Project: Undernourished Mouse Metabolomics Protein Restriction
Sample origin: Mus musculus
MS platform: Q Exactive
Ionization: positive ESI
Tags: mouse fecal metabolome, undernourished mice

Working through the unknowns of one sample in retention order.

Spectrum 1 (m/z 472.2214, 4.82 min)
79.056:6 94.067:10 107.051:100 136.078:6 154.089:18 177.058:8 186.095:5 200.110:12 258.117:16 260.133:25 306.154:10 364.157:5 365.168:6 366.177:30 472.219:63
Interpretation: Best ion formula, uncertain: C22H34NO10+. A better scan would help confirm this.

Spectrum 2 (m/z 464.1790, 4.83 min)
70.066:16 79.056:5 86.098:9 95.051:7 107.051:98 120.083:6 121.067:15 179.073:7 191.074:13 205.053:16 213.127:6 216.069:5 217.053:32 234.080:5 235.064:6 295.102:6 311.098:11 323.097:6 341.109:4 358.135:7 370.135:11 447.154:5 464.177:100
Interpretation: By mass alone: 86.098 C5H12N+, 79.056 C6H7+, 70.066 C4H8N+. No confident formula. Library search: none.

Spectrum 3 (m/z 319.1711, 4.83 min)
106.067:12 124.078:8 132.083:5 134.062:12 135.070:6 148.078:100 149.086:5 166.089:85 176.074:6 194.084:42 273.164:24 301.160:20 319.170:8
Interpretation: Neutral losses: H2O to 301.160, CH2O2 to 273.164. No confident formula. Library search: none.

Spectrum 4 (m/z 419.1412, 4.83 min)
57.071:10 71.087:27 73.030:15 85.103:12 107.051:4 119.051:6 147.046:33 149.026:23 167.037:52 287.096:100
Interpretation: Neutral losses: C5H8O4 to 287.096. By mass alone: 73.030 C3H5O2+, 71.087 C5H11+, 57.071 C4H9+. No confident formula. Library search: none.

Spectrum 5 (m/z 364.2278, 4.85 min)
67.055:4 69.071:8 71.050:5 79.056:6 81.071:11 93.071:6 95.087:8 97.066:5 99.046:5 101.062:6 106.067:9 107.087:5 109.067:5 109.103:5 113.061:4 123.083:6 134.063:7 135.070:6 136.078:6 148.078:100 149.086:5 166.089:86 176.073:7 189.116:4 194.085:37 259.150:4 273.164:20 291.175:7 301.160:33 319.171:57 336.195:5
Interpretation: Neutral losses: C2H7N to 319.171, C3H9NO2 to 273.164. By mass alone: 81.071 C6H9+, 79.056 C6H7+, 71.050 C4H7O+, 69.071 C5H9+. No confident formula. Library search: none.

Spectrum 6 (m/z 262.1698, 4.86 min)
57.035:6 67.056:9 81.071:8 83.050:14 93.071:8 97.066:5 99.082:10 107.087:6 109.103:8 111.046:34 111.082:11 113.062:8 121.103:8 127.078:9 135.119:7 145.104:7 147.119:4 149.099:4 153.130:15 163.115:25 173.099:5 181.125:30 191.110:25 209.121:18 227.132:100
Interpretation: Neutral losses: H2O + NH3 to 227.132. By mass alone: 83.050 C5H7O+, 81.071 C6H9+, 67.056 C5H7+, 57.035 C3H5O+. No confident formula. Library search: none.

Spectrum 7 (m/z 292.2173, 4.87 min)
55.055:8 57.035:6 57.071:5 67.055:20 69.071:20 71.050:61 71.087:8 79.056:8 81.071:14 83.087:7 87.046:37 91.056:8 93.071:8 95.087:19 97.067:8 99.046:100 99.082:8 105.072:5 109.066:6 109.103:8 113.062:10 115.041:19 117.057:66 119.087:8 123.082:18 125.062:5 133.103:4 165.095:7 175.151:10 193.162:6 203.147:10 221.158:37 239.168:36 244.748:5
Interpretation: By mass alone: 83.087 C6H11+, 81.071 C6H9+, 79.056 C6H7+, 71.087 C5H11+, 71.050 C4H7O+, 69.071 C5H9+, 67.055 C5H7+, 57.071 C4H9+, 57.035 C3H5O+, 55.055 C4H7+. No confident formula. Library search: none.

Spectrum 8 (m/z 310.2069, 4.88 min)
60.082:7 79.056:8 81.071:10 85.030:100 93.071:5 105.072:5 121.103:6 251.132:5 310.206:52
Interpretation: By mass alone: 85.030 C4H5O2+, 81.071 C6H9+, 79.056 C6H7+, 60.082 C3H10N+. No confident formula. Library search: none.

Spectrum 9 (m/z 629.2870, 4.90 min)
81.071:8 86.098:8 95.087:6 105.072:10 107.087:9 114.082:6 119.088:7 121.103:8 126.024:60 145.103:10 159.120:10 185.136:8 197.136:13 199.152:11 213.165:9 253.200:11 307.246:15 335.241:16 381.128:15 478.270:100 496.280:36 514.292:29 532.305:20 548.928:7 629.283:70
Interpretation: By mass alone: 86.098 C5H12N+, 81.071 C6H9+. No confident formula. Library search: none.

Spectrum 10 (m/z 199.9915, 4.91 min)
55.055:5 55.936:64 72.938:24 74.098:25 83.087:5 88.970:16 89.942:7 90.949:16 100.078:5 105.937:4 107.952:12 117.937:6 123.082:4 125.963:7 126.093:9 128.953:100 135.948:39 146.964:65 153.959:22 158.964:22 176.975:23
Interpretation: Likely inorganic or metal-containing ion.

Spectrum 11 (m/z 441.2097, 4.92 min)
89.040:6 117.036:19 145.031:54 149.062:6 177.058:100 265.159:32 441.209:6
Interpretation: Best ion formula, uncertain: C20H34NaO9+. This spectrum alone may not be enough to confirm it. Much of the strong signal is not assigned to this ion.

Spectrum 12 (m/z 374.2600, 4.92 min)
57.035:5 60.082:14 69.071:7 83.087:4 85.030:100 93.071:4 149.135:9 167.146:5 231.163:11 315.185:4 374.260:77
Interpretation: By mass alone: 85.030 C4H5O2+, 69.071 C5H9+, 60.082 C3H10N+. No confident formula. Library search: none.

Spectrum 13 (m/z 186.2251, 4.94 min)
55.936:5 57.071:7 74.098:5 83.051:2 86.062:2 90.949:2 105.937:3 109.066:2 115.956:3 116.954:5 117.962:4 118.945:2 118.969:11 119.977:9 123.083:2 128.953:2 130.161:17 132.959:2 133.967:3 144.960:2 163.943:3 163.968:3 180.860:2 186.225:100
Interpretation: Neutral losses: C4H8 to 130.161. No confident formula. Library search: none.

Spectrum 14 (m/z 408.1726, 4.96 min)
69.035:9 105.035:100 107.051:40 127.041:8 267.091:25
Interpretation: By mass alone: 69.035 C4H5O+. Candidate ion formulas, none certain: C23H23FN3O3+, score 0.08. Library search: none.

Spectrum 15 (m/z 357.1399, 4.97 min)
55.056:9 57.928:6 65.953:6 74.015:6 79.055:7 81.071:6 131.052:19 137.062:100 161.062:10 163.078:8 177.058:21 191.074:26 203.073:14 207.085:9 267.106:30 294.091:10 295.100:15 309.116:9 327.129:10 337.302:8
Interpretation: The ion is C17H22N2NaO5+. This ion alone may not settle the call. Much of the strong signal is not assigned to this ion.
